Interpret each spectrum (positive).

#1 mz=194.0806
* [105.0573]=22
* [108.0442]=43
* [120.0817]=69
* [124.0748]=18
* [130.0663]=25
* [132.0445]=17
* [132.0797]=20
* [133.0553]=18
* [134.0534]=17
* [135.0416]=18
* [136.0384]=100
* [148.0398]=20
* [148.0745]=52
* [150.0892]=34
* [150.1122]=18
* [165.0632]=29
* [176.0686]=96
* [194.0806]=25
Ion C10H12NO3+, likely [M+H]+ of C10H11NO3; structure open. RT 35 s.
Structure candidates for C10H11NO3 [M+H]+, most likely first: prop-2-enyl 5-amino-2-hydroxybenzoate, C=CCOC(=O)c1cc(N)ccc1O 33%; something else 67%
Peaks: m/z 194.0806 C10H12NO3+ (precursor); m/z 176.0686 C10H10NO2+ loss of H2O; m/z 150.0892 C9H12NO+ loss of CO2; m/z 148.0745 C9H10NO+ loss of CH2O2; m/z 148.0398 C8H6NO2+ loss of C2H6O; m/z 136.0384 C7H6NO2+ loss of C3H6O; m/z 132.0797 C9H10N+ loss of CH2O3; m/z 132.0445 C8H6NO+ loss of C2H6O2; m/z 124.0748 C7H10NO+ loss of C3H2O2; m/z 108.0442 C6H6NO+ loss of C4H6O2

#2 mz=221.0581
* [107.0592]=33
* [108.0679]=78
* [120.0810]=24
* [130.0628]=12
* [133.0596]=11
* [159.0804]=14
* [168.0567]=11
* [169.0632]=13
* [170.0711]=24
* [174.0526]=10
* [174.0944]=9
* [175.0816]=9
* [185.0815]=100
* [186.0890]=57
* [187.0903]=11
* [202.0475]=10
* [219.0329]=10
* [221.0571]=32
Ion C10H10ClN4+, likely [M+H]+ of C10H9ClN4; structure open. RT 40 s.
Peaks: m/z 221.0571 C10H10ClN4+ (precursor); m/z 185.0815 C10H9N4+ loss of HCl; m/z 170.0711 C10H8N3+ loss of H2ClN; m/z 120.0810 C8H10N+; m/z 107.0592 C6H7N2+

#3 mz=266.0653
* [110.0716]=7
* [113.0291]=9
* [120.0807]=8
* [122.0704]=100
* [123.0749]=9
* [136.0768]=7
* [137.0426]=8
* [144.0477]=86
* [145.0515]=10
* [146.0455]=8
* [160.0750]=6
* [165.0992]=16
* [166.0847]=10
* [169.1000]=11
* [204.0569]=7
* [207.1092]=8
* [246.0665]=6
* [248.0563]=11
Best ion formula, uncertain: C12H12NO6+. Another ion of the same compound would help confirm this. RT 41 s.

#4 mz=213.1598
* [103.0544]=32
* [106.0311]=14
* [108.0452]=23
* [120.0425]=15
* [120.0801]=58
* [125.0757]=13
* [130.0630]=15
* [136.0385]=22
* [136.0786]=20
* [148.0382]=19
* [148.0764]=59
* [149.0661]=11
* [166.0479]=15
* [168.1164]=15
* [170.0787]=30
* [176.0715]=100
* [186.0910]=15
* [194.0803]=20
No formula scored well. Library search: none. RT 47 s.

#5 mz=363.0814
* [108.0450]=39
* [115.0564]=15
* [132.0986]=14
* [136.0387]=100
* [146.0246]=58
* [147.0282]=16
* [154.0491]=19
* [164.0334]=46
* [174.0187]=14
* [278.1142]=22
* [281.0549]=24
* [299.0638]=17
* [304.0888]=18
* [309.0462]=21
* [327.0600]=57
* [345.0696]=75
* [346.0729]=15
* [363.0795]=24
Neutral losses: H2O to 345.0696, 2 H2O to 327.0600, CH2O2 + H2O to 299.0638. No formula scored well. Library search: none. RT 50 s.

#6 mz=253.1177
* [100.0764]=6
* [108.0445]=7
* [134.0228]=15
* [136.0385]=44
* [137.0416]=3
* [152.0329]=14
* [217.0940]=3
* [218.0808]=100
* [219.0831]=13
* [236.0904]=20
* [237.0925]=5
[M+H]+ of C12H16N2O4; best candidate, uncertain: 5-(5-aminopentanoylamino)-2-hydroxybenzoic acid, NCCCCC(=O)Nc1ccc(O)c(C(=O)O)c1. RT 51 s.
Structure candidates for C12H16N2O4 [M+H]+, most likely first: 5-(5-aminopentanoylamino)-2-hydroxybenzoic acid, NCCCCC(=O)Nc1ccc(O)c(C(=O)O)c1 51%; 5-(4-aminopentanoylamino)-2-hydroxybenzoic acid, CC(N)CCC(=O)Nc1ccc(O)c(C(=O)O)c1 4%; something else 45%
Peaks: m/z 236.0904 C12H14NO4+ loss of NH3; m/z 218.0808 C12H12NO3+ loss of H2O + NH3; m/z 152.0329 C7H6NO3+; m/z 136.0385 C7H6NO2+; m/z 134.0228 C7H4NO2+; m/z 108.0445 C6H6NO+; m/z 100.0764 C5H10NO+

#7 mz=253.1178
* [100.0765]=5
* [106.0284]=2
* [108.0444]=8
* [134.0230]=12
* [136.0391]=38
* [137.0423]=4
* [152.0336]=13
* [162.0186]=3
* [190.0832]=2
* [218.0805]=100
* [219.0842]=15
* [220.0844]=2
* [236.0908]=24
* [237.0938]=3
[M+H]+ of C12H16N2O4; best candidate, uncertain: 5-(5-aminopentanoylamino)-2-hydroxybenzoic acid, NCCCCC(=O)Nc1ccc(O)c(C(=O)O)c1. Class: Benzene and substituted derivatives. RT 53 s.
Structure candidates for C12H16N2O4 [M+H]+, most likely first: 5-(5-aminopentanoylamino)-2-hydroxybenzoic acid, NCCCCC(=O)Nc1ccc(O)c(C(=O)O)c1 51%; 5-(4-aminopentanoylamino)-2-hydroxybenzoic acid, CC(N)CCC(=O)Nc1ccc(O)c(C(=O)O)c1 4%; something else 45%
Peaks: m/z 236.0908 C12H14NO4+ loss of NH3; m/z 218.0805 C12H12NO3+ loss of H2O + NH3; m/z 152.0336 C7H6NO3+; m/z 136.0391 C7H6NO2+; m/z 134.0230 C7H4NO2+; m/z 108.0444 C6H6NO+; m/z 100.0765 C5H10NO+

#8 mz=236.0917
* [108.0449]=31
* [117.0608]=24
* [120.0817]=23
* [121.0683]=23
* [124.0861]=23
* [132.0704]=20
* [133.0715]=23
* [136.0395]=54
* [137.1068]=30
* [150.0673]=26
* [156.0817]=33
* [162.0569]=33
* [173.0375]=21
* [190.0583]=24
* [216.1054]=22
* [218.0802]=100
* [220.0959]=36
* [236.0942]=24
Best ion formula, uncertain: C12H14NO4+. RT 53 s.

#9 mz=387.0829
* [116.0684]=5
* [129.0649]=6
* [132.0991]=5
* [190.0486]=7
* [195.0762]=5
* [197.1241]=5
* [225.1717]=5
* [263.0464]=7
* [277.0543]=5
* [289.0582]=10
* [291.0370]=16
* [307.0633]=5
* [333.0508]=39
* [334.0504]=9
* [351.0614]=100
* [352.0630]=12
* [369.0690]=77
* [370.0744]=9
Ion C18H15N2O8+, likely [M+H]+ of C18H14N2O8; structure open. RT 55 s.
Peaks: m/z 369.0690 C18H13N2O7+ loss of H2O; m/z 351.0614 C18H11N2O6+ loss of 2 H2O; m/z 289.0582 C17H9N2O3+ loss of CH6O5; m/z 190.0486 C10H8NO3+

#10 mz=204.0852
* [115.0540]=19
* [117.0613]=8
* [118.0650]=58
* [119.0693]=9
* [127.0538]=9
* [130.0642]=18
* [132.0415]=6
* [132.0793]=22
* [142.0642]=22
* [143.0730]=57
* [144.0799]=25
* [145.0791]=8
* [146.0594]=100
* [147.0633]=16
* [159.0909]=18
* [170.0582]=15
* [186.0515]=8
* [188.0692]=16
Best ion formula, uncertain: C8H14NO5+. This spectrum alone may not be enough to confirm it. Much of the strong signal is not assigned to this ion. RT 57 s.

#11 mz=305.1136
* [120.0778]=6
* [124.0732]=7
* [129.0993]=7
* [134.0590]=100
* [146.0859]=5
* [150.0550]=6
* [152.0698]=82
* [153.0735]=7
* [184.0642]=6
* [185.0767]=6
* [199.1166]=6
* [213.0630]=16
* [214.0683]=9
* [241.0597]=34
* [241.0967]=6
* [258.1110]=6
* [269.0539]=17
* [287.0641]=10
Best ion formula, uncertain: C15H17N2O5+. A better scan would help confirm this. RT 61 s.
Peaks: m/z 241.0967 C14H13N2O2+ loss of CH2O2 + H2O; m/z 241.0597 C13H9N2O3+ loss of C2H8O2; m/z 214.0683 C9H12NO5+ loss of C6H5N; m/z 213.0630 C12H9N2O2+ loss of C3H8O3; m/z 152.0698 C8H10NO2+; m/z 150.0550 C8H8NO2+; m/z 134.0590 C8H8NO+

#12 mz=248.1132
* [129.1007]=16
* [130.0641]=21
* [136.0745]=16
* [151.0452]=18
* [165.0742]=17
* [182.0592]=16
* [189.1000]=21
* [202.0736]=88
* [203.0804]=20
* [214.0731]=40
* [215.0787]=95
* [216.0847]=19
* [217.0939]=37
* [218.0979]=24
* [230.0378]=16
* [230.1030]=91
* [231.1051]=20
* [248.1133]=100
Neutral losses: H2O to 230.1030. No formula scored well. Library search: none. RT 62 s.

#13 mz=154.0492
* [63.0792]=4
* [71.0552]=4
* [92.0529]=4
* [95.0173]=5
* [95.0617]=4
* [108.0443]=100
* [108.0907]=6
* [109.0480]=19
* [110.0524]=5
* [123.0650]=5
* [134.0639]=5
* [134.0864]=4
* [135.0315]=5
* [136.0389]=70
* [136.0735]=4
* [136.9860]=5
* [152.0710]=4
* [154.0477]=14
Ion C7H8NO3+, likely [M+H]+ of C7H7NO3; structure open. A better scan would help confirm this. RT 64 s.
Structure candidates for C7H7NO3 [M+H]+, most likely first: 5-Aminosalicylic acid, Nc1ccc(O)c(C(=O)O)c1 20%; O=C1C=CC(CO)=CC1=NO 6%; 3-Hydroxyanthranilic acid, Nc1c(O)cccc1C(=O)O 4%; 2-Amino-5-hydroxybenzoic acid, Nc1ccc(O)cc1C(=O)O 3%; something else 67%
Peaks: m/z 154.0477 C7H8NO3+ (precursor); m/z 136.0389 C7H6NO2+ loss of H2O; m/z 108.0443 C6H6NO+ loss of CH2O2

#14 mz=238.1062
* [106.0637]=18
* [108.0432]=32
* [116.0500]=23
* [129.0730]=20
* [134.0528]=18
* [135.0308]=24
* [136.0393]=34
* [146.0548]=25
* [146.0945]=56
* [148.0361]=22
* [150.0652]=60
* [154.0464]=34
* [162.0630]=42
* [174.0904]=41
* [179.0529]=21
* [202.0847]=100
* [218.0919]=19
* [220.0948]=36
Ion formula C12H16NO4+; adduct and structure open. RT 67 s.

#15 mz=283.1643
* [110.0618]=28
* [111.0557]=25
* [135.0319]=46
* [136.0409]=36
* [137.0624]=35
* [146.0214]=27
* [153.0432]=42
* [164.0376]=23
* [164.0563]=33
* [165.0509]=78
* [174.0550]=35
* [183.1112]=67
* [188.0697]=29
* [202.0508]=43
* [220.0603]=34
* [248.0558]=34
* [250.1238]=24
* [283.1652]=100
Low-mass fragments fit 111.0557 C5H7N2O+. No formula scored well. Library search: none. RT 68 s.

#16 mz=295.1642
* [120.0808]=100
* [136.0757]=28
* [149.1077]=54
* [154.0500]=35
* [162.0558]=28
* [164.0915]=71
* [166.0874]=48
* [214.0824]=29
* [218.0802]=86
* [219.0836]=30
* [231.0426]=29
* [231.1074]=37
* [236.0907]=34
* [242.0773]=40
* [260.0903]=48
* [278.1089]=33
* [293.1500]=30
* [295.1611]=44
Best ion formula, uncertain: C15H23N2O4+. A better scan would help confirm this. RT 72 s.

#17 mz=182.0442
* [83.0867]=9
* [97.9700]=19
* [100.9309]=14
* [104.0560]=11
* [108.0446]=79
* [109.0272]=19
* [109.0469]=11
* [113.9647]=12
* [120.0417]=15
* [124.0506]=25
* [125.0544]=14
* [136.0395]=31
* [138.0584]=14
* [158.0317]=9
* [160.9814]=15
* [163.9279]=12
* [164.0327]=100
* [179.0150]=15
Ion C8H8NO4+, likely [M+H]+ of C8H7NO4; structure open. RT 76 s.
Structure candidates for C8H7NO4 [M+H]+, most likely first: 3-Aminophthalic acid, Nc1cccc(C(=O)O)c1C(=O)O 11%; 4-aminophthalic acid, Nc1ccc(C(=O)O)c(C(=O)O)c1 4%; O=C1OCc2cnc(CO)c(O)c21 (in silico) 3%; something else 82%
Peaks: m/z 164.0327 C8H6NO3+ loss of H2O; m/z 136.0395 C7H6NO2+ loss of CH2O2; m/z 109.0272 C6H5O2+ loss of C2H3NO2; m/z 108.0446 C6H6NO+ loss of C2H2O3

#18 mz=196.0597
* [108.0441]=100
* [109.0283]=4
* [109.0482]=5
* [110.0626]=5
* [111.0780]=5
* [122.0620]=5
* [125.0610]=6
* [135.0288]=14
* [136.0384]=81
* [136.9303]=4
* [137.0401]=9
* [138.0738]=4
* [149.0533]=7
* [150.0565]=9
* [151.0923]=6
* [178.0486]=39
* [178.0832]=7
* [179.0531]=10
[M+H]+ of C9H9NO4; probably N-Acetyl Mesalazine, CC(=O)Nc1ccc(O)c(C(=O)O)c1 or a near isomer. RT 77 s.
Structure candidates for C9H9NO4 [M+H]+, most likely first: N-Acetyl Mesalazine, CC(=O)Nc1ccc(O)c(C(=O)O)c1 46%; something else 54%
Peaks: m/z 178.0486 C9H8NO3+ loss of H2O; m/z 136.0384 C7H6NO2+ loss of C2H4O2; m/z 109.0283 C6H5O2+ loss of C3H5NO2; m/z 108.0441 C6H6NO+ loss of C3H4O3

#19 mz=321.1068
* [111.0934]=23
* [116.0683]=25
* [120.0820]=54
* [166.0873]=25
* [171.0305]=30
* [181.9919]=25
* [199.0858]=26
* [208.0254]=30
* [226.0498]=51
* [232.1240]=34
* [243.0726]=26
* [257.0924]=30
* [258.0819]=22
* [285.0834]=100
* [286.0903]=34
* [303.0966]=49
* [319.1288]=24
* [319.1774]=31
Neutral losses: H2O to 303.0966, CH2O2 + H2O to 257.0924. No formula scored well. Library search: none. RT 81 s.

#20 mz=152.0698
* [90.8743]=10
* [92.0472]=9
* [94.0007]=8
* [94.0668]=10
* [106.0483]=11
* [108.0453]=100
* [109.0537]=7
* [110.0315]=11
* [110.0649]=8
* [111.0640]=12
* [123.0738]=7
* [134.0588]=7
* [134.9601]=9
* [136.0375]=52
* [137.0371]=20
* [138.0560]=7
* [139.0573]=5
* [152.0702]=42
Best ion formula, uncertain: C8H10NO2+. This spectrum alone may not be enough to confirm it. RT 84 s.
Peaks: m/z 152.0702 C8H10NO2+ (precursor); m/z 136.0375 C7H6NO2+ loss of CH4; m/z 134.0588 C8H8NO+ loss of H2O; m/z 108.0453 C6H6NO+ loss of C2H4O

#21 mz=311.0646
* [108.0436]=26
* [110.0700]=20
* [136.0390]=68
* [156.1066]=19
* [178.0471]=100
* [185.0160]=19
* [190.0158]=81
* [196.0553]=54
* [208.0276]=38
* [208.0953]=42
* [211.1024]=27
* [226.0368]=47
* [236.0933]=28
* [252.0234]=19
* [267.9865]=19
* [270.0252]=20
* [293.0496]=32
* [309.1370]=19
Ion formula C16H11N2O5+; adduct and structure open. Another ion of the same compound would help confirm this. Much of the strong signal is not assigned to this ion. RT 85 s.

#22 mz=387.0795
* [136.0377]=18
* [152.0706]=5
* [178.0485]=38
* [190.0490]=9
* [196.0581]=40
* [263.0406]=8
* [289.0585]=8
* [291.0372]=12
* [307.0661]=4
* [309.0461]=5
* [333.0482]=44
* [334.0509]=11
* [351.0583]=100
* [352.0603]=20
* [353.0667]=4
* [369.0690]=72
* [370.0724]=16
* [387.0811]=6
Ion C18H15N2O8+, likely [M+H]+ of C18H14N2O8; structure open. A better scan would help confirm this. RT 87 s.
Peaks: m/z 387.0811 C18H15N2O8+ (precursor); m/z 369.0690 C18H13N2O7+ loss of H2O; m/z 351.0583 C18H11N2O6+ loss of 2 H2O; m/z 289.0585 C17H9N2O3+ loss of CH6O5; m/z 196.0581 C9H10NO4+; m/z 190.0490 C10H8NO3+; m/z 178.0485 C9H8NO3+; m/z 152.0706 C8H10NO2+; m/z 136.0377 C7H6NO2+

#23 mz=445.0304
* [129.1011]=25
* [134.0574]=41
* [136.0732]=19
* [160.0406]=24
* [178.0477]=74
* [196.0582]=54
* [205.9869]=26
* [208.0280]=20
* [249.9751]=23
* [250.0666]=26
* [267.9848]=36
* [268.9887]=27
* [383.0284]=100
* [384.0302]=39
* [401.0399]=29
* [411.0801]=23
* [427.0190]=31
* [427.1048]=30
Neutral losses: H2O to 427.0190, CO2 to 401.0399. No formula scored well. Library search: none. RT 87 s.

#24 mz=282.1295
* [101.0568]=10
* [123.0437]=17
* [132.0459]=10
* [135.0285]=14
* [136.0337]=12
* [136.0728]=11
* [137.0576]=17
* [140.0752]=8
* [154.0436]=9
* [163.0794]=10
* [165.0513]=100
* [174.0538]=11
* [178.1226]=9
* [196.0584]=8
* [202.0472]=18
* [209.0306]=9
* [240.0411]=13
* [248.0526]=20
Best ion formula, uncertain: C14H20NO5+. A better scan would help confirm this. Much of the strong signal is not assigned to this ion. RT 90 s.

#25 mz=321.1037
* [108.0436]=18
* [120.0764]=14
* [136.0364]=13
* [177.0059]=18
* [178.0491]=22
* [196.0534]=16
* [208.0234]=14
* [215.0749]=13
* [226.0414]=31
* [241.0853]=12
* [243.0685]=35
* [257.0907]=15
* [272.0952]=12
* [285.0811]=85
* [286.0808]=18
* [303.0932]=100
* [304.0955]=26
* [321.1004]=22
Neutral losses: H2O to 303.0932, 2 H2O to 285.0811. No formula scored well. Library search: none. RT 91 s.

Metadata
Organism or sample type: Homo sapiens
MS platform: maXis
Study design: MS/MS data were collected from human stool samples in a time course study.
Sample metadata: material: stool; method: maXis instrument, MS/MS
Title: Human Stool Study from Human Stool
MassIVE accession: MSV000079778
